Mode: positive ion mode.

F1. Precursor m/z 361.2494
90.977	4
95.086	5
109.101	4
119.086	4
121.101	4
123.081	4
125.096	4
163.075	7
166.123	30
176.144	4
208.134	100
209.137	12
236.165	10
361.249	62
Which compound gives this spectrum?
Fragments: 236.165 C14H22NO2+, 208.134 C12H18NO2+, 166.123 C10H16NO+, 163.075 C10H11O2+. Tentative composition C21H33N2O3+. Elutes at 4.5 min.
Structure candidates for C21H32N2O3 [M+H]+, most likely first: O=C(CN1CC2(CCCCC2)CC1=O)CN1CC2(CCCCC2)CC1=O (in silico), p=13%; not listed, p=87%

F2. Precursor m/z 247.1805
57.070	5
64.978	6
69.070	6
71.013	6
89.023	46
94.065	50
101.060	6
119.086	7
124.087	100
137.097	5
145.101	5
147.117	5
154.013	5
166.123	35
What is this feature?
Fragments with one fitting formula: 166.123 C10H16NO+, 119.086 C9H11+, 94.065 C6H8N+. Elutes at 4.5 min.

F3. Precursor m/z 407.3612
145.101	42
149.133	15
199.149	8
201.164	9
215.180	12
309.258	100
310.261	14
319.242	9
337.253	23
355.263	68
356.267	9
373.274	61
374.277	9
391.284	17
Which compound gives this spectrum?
The ion is C23H48N2NaO2+. This ion alone may not settle the call. Much of the strong signal is not assigned to this ion. Elutes at 4.7 min.

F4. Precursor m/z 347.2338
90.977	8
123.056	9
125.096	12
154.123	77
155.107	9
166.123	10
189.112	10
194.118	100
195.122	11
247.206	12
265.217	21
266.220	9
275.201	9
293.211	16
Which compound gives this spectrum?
Fragments with one fitting formula: 166.123 C10H16NO+, 154.123 C9H16NO+, 125.096 C8H13O+. Ranked ion formulas (unconfirmed): C20H31N2O3+ 0.31. Elutes at 4.7 min.

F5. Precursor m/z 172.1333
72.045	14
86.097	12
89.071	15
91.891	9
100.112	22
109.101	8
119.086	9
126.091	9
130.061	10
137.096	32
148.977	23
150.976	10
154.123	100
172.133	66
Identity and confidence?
Mass differences fit H2O to 154.123, H2O + NH3 to 137.096. Fragment formulas: 154.123 C9H16NO+, 137.096 C9H13O+, 100.112 C6H14N+, 72.045 C3H6NO+. [M+H]+ of C9H17NO2, probably gabapentin, NCC1(CC(=O)O)CCCCC1. Elutes at 4.9 min.
Structure candidates for C9H17NO2 [M+H]+, most likely first: gabapentin, NCC1(CC(=O)O)CCCCC1, p=90%; not listed, p=10%

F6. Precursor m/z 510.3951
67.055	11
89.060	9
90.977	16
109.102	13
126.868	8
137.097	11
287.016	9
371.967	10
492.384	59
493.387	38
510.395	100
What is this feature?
Mass differences fit H2O to 492.384. Tentative composition C33H52NO3+. Elutes at 5.1 min.

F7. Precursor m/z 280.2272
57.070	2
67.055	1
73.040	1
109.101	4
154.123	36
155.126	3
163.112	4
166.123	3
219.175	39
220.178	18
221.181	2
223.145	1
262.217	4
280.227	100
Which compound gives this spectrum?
Fragments: 262.217 C17H28NO+, 219.175 C15H23O+, 154.123 C9H16NO+, 109.101 C8H13+. C17H30NO2+; most likely C17H29NO2 as [M+H]+. No structure assigned. Elutes at 5.2 min.

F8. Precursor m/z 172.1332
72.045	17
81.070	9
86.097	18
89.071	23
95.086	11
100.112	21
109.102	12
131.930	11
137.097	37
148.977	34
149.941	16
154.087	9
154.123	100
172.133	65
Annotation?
Mass differences fit H2O to 154.123, H2O + NH3 to 137.097. Assigned ions: 154.123 C9H16NO+, 137.097 C9H13O+. [M+H]+ of C9H17NO2, probably gabapentin, NCC1(CC(=O)O)CCCCC1. Elutes at 5.3 min.
Structure candidates for C9H17NO2 [M+H]+, most likely first: gabapentin, NCC1(CC(=O)O)CCCCC1, p=89%; not listed, p=11%

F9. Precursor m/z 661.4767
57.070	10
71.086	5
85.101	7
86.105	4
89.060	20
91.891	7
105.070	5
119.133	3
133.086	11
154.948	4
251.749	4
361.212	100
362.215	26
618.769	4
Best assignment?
Fragments with one fitting formula: 133.086 C6H13O3+, 89.060 C4H9O2+, 57.070 C4H9+. Elutes at 6.0 min.

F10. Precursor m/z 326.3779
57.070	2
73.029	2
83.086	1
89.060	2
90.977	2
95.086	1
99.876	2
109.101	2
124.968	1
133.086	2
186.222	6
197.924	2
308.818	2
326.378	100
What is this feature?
Fragments: 186.222 C12H28N+, 83.086 C6H11+, 57.070 C4H9+. Tentatively Didecyl-dimethylammonium, CCCCCCCCCC[N+](C)(C)CCCCCCCCCC or a related isomer (C22H48N, [M]+). Elutes at 6.2 min.

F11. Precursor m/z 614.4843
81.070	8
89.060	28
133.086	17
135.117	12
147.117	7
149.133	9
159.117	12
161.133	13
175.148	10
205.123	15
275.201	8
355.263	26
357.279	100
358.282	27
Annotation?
Assigned ions: 133.086 C6H13O3+, 89.060 C4H9O2+. C31H68NO10+; most likely C31H64O10 as [M+NH4]+. No structure assigned. Elutes at 6.3 min.

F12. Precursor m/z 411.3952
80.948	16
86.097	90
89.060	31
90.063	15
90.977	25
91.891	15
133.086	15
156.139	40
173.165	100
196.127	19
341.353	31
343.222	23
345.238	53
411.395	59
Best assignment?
Fragments with one fitting formula: 173.165 C9H21N2O+, 156.139 C9H18NO+, 86.097 C5H12N+. Elutes at 6.7 min.

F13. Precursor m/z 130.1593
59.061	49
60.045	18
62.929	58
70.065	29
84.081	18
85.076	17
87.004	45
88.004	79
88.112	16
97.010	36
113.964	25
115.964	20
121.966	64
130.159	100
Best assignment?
Mass differences fit C3H6 to 88.112. The ion is C8H20N+. Much of the strong signal is not assigned to this ion. Elutes at 8.3 min.

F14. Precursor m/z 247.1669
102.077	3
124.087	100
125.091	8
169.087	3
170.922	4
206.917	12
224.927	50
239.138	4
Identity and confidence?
Tentative composition C12H19N6+. Elutes at 8.5 min.

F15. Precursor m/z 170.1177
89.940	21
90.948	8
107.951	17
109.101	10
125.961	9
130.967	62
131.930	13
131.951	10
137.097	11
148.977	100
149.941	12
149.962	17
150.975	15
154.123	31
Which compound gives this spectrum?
Tentative composition C9H16NO2+. Much of the strong signal is not assigned to this ion. Elutes at 8.8 min.

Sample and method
Sample origin: Homo sapiens
Acquired on: Q Exactive
Study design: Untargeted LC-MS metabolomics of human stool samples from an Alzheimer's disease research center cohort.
Material: stool
Study: U19 Stanford ADRC Samples
